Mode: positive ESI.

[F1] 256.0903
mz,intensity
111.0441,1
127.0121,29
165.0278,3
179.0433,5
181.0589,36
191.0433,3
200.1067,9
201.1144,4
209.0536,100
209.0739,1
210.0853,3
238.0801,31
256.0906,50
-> Neutral losses: H2O to 238.0801, C2H5NO2 to 181.0589. No formula scored well. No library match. RT 6.1 min.

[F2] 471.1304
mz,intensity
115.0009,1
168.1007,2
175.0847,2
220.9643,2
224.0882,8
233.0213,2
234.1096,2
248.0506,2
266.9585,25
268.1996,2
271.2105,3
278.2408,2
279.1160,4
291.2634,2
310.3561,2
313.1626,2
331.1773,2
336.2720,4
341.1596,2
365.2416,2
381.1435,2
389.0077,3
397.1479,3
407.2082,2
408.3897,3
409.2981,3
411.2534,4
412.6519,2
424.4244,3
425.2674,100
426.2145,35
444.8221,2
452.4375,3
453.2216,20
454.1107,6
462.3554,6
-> Likely siloxane background ion. A better scan would help confirm this. RT 6.2 min.

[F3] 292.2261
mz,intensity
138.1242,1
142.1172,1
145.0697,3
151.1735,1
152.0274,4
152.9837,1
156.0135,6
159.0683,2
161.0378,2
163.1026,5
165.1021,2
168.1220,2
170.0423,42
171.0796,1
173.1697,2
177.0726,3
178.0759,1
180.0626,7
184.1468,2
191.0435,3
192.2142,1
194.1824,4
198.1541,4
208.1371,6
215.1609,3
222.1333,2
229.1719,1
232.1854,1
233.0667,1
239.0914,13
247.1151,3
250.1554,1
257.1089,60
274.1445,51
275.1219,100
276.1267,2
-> Tentative composition C18H30NO2+. Much of the strong signal is not assigned to this ion. RT 6.2 min.

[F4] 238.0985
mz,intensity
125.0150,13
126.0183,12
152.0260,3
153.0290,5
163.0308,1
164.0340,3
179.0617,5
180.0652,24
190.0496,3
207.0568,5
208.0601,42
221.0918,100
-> Composition C13H17ClNO+; not identified further. Much of the strong signal is not assigned to this ion. RT 6.2 min.

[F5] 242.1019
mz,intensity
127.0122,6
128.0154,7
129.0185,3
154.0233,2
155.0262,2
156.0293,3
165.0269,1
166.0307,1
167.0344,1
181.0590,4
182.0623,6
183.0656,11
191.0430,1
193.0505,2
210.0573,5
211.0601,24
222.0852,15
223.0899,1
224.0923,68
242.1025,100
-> Tentative composition C11H16NO5+. A better scan would help confirm this. RT 6.5 min.
Peak formulas, by exact mass: 242.1025 C11H16NO5+ precursor; 224.0923 C11H14NO4+ loss of H2O; 211.0601 C10H11O5+ loss of CH5N; 183.0656 C9H11O4+ loss of C2H5NO

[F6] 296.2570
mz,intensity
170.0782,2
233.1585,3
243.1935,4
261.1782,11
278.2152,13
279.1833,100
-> Tentative composition C18H34NO2+. Much of the strong signal is not assigned to this ion. RT 6.6 min.

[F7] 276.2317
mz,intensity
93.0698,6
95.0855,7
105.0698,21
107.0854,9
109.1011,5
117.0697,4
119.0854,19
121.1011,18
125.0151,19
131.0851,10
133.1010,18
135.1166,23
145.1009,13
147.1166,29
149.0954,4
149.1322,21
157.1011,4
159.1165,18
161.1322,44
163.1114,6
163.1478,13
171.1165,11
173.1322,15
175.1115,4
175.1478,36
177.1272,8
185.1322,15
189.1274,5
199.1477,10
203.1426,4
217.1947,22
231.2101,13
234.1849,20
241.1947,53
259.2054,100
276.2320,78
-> Tentatively the lipid FA 18:4 amide (C18H29NO, [M+H]+). RT 6.8 min.
Peak formulas, by exact mass: 276.2320 C18H30NO+ precursor; 259.2054 C18H27O+ loss of NH3; 241.1947 C18H25+ loss of H2O + NH3; 234.1849 C15H24NO+ loss of C3H6; 231.2101 C17H27+ loss of CH3NO; 217.1947 C16H25+ loss of C2H5NO; 203.1426 C14H19O+ loss of C4H11N; 199.1477 C15H19+ loss of C3H11NO; 189.1274 C13H17O+ loss of C5H13N; 177.1272 C12H17O+ loss of C6H13N; 175.1478 C13H19+; 175.1115 C12H15O+; 173.1322 C13H17+; 163.1478 C12H19+; 163.1114 C11H15O+; 161.1322 C12H17+; 159.1165 C12H15+; 149.1322 C11H17+; 147.1166 C11H15+; 145.1009 C11H13+; 135.1166 C10H15+; 133.1010 C10H13+; 131.0851 C10H11+; 121.1011 C9H13+; 119.0854 C9H11+; 109.1011 C8H13+; 107.0854 C8H11+; 105.0698 C8H9+; 95.0855 C7H11+; 93.0698 C7H9+

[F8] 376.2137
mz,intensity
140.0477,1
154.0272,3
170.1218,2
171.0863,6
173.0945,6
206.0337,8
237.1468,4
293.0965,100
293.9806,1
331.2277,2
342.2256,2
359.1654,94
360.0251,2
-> Tentative composition C21H31ClN3O+. A better scan would help confirm this. Much of the strong signal is not assigned to this ion. RT 6.8 min.

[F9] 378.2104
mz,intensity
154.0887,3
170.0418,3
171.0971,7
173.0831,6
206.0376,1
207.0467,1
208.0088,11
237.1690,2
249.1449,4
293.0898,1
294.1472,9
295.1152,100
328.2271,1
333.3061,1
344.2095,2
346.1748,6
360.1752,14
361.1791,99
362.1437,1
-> Tentative composition C21H31ClN3O+. The selected precursor is its M+2 isotope peak. RT 6.8 min.

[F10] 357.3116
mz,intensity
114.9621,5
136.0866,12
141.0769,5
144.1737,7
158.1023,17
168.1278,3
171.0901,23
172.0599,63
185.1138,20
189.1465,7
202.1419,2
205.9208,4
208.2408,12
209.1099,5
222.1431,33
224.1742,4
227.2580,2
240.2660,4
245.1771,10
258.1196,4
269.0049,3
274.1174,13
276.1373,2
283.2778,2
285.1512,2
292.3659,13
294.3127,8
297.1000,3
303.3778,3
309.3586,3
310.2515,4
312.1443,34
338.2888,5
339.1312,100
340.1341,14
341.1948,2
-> Tentative composition C20H41N2O3+. A better scan would help confirm this. Much of the strong signal is not assigned to this ion. RT 6.9 min.

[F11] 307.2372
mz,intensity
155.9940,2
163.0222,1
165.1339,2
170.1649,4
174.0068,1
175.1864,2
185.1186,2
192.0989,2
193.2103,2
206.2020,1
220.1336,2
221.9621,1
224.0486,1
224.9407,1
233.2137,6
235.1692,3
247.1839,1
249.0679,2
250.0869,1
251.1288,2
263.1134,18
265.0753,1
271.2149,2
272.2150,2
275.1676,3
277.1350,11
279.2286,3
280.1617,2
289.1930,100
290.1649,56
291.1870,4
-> Composition C18H31N2O2+; not identified further. A better scan would help confirm this. Much of the strong signal is not assigned to this ion. RT 7.0 min.

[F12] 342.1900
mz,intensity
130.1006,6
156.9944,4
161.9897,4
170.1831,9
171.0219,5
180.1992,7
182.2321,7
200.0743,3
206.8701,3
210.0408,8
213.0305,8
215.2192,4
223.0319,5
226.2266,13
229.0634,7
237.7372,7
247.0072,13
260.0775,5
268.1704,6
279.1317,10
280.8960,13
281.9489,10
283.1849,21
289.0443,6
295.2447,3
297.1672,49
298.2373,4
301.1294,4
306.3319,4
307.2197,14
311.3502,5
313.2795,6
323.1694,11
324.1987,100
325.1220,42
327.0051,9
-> Tentative composition C17H28NO6+. A better scan would help confirm this. Much of the strong signal is not assigned to this ion. RT 7.1 min.

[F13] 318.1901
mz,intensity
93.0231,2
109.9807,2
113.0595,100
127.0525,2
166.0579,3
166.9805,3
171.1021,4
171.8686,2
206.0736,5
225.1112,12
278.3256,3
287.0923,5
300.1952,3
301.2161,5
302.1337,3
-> Tentative composition C15H28NO6+. A better scan would help confirm this. RT 7.1 min.
Peak formulas, by exact mass: 225.1112 C12H17O4+ loss of C3H11NO2; 113.0595 C6H9O2+

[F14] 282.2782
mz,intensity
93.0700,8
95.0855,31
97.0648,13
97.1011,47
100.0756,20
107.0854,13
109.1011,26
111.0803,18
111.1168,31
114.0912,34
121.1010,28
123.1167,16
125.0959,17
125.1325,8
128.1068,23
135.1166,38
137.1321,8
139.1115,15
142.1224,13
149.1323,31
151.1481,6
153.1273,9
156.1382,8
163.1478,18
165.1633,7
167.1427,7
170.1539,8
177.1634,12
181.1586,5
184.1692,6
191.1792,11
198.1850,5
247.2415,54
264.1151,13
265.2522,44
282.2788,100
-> Tentatively the lipid FA 18:1 amide (C18H35NO, [M+H]+). RT 7.1 min.
Peak formulas, by exact mass: 282.2788 C18H36NO+ precursor; 265.2522 C18H33O+ loss of NH3; 247.2415 C18H31+ loss of H2O + NH3; 198.1850 C12H24NO+ loss of C6H12; 184.1692 C11H22NO+ loss of C7H14; 181.1586 C12H21O+; 170.1539 C10H20NO+; 167.1427 C11H19O+; 165.1633 C12H21+; 156.1382 C9H18NO+; 153.1273 C10H17O+; 151.1481 C11H19+; 149.1323 C11H17+; 142.1224 C8H16NO+; 139.1115 C9H15O+; 137.1321 C10H17+; 135.1166 C10H15+; 128.1068 C7H14NO+; 125.1325 C9H17+; 125.0959 C8H13O+; 123.1167 C9H15+; 121.1010 C9H13+; 114.0912 C6H12NO+; 111.1168 C8H15+; 111.0803 C7H11O+; 109.1011 C8H13+; 107.0854 C8H11+; 100.0756 C5H10NO+; 97.1011 C7H13+; 97.0648 C6H9O+; 95.0855 C7H11+; 93.0700 C7H9+

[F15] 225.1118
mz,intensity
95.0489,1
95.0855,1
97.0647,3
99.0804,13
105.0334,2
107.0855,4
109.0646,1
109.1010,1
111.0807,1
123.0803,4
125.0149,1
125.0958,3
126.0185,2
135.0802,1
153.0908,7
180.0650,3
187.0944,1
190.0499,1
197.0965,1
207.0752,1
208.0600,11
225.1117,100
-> Tentative composition C12H17O4+. RT 7.2 min.
Peak formulas, by exact mass: 225.1117 C12H17O4+ precursor; 153.0908 C9H13O2+ loss of C3H4O2; 135.0802 C9H11O+ loss of C3H6O3; 125.0958 C8H13O+; 123.0803 C8H11O+; 111.0807 C7H11O+; 109.1010 C8H13+; 109.0646 C7H9O+; 107.0855 C8H11+; 105.0334 C7H5O+; 99.0804 C6H11O+; 97.0647 C6H9O+; 95.0855 C7H11+; 95.0489 C6H7O+

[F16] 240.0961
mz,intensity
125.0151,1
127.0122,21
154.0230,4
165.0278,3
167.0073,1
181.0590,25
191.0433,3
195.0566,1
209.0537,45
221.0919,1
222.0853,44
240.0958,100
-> Tentative composition C13H17ClNO+. The selected precursor is its M+2 isotope peak. RT 7.3 min.

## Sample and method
Sample origin: Mus musculus
MS platform: LTQ Orbitrap Velos
Study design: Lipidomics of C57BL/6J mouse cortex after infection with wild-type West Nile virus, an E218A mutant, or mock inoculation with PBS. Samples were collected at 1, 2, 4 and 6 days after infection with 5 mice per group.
Sample: extract: MPLEx chloroform/methanol, lipid phase; method: LC-MS/MS lipidomics, positive mode, C18 150 mm; time: 2 days; treatment: West Nile virus E218A mutant; material: brain cortex; strain: C57BL/6J
Study: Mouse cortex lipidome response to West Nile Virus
Tags: omics, lipidomics, WNV
